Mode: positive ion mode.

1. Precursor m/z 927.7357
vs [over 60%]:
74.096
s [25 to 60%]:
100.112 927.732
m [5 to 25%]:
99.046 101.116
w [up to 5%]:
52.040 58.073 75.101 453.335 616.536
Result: Low-mass fragments fit 100.112 C6H14N+, 74.096 C4H12N+.

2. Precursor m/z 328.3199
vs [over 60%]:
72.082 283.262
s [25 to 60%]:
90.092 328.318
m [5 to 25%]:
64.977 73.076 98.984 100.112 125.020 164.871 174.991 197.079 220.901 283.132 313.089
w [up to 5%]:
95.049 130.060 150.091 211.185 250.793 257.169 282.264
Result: Precursor loses C2H7N to 283.262. Ranked ion formulas (unconfirmed): C20H42NO2+ (score 0.53, explains 44%). If right, neutral C20H41NO2, [M+H]+. If C20H42NO2+: assigned ions: 283.262 C18H35O2+, 100.112 C6H14N+, 90.092 C4H12NO+, 72.082 C4H10N+.

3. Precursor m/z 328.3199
vs [over 60%]:
72.081 [C4H10N+] 283.261 [C18H35O2+ (C2H7N lost)]
m [5 to 25%]:
71.086 [C5H11+] 90.091 [C4H12NO+] 98.984 113.095 [C7H13O+] 120.078 174.987 253.108 254.862
w [up to 5%]:
96.937 97.062 127.039 151.073 194.998 239.237 255.110 266.938 269.114 295.198 313.154 328.322 [C20H42NO2+ precursor]
Result: Tentative composition C20H42NO2+. This spectrum alone may not be enough to confirm it.
Structure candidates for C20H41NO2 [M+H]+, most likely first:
1-(dimethylamino)ethyl hexadecanoate, CCCCCCCCCCCCCCCC(=O)OC(C)N(C)C 0.10
2-(dimethylamino)ethyl hexadecanoate, CCCCCCCCCCCCCCCC(=O)OCCN(C)C 0.08
other 0.82

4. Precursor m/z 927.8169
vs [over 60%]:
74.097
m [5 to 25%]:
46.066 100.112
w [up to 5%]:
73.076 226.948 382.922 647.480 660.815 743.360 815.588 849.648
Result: Low-mass fragments fit 100.112 C6H14N+, 74.097 C4H12N+, 46.066 C2H8N+.

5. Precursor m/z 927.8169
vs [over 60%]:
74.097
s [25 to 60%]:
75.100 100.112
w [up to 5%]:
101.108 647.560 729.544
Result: Low-mass fragments fit 100.112 C6H14N+, 74.097 C4H12N+.

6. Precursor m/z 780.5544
vs [over 60%]:
780.550 [C44H79NO8P+ precursor]
s [25 to 60%]:
118.124 [C6H16NO+]
m [5 to 25%]:
86.098 127.071 132.051 184.072 [C5H15NO4P+] 236.905 358.304 430.912 439.871 507.431 523.471 [C33H63O4+] 551.504 [C35H67O4+] 575.502 [C37H67O4+] 576.730 576.845 721.474 [C41H70O8P+ (C3H9N lost)] 722.473 [C40H69NO8P+ (C4H10 lost)]
w [up to 5%]:
508.860 598.398 [C33H59O7P+•] 644.273 720.560
Result: Tentative composition C44H79NO8P+. Class: Glycerophospholipids.

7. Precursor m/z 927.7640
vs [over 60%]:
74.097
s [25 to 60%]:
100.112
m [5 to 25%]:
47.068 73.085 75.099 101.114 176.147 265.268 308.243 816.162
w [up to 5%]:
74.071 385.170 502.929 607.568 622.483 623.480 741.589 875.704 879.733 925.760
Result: Low-mass fragments fit 100.112 C6H14N+, 74.097 C4H12N+.

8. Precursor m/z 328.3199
vs [over 60%]:
72.081 [C4H10N+]
s [25 to 60%]:
283.262 [C18H35O2+ (C2H7N lost)]
m [5 to 25%]:
44.050 [C2H6N+] 84.959 90.092 [C4H12NO+] 97.062 98.983 111.116 [C8H15+] 148.074 194.880 219.060 246.807 270.136 284.268 310.310 [C20H40NO+ (H2O lost)]
w [up to 5%]:
178.887 256.115 313.079
Result: Tentative composition C20H42NO2+. This spectrum alone may not be enough to confirm it.
Structure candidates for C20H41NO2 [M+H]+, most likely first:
1-(dimethylamino)ethyl hexadecanoate, CCCCCCCCCCCCCCCC(=O)OC(C)N(C)C 0.10
2-(dimethylamino)ethyl hexadecanoate, CCCCCCCCCCCCCCCC(=O)OCCN(C)C 0.08
other 0.82

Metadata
Organism or sample type: Homo sapiens
MS platform: 6545 Q-TOF LC/MS
Data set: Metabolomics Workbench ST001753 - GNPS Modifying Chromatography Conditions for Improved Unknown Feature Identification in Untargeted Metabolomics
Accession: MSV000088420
